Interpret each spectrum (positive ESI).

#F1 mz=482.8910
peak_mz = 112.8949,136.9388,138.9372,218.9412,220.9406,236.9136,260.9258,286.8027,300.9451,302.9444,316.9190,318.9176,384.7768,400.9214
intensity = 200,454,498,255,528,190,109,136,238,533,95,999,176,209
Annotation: Likely inorganic or metal-containing ion. Confidence 0.80. Retention 0.4 min.

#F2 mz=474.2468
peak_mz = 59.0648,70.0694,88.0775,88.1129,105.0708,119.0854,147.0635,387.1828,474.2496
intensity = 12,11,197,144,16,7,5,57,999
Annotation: Ion C27H32N5O3+, likely [M+H]+ of C27H31N5O3; structure open. Confidence 0.75. Retention 0.5 min.
Assigned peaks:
88.1129 C5H14N+
105.0708 C8H9+
387.1828 C23H23N4O2+ (C4H9NO lost)
474.2496 C27H32N5O3+ precursor

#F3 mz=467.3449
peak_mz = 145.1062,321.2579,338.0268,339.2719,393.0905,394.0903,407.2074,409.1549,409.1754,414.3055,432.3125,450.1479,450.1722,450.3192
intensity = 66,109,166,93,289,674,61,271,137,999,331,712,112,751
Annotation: Composition C26H47N2O5+; not identified further. This scan alone may not settle the call. Retention 0.5 min.

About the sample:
Organism: Homo sapiens
Sample metadata: method: reversed-phase LC-MS, positive mode, QTOF; clinical group: healthy control; treatment: rest; material: plasma
Project: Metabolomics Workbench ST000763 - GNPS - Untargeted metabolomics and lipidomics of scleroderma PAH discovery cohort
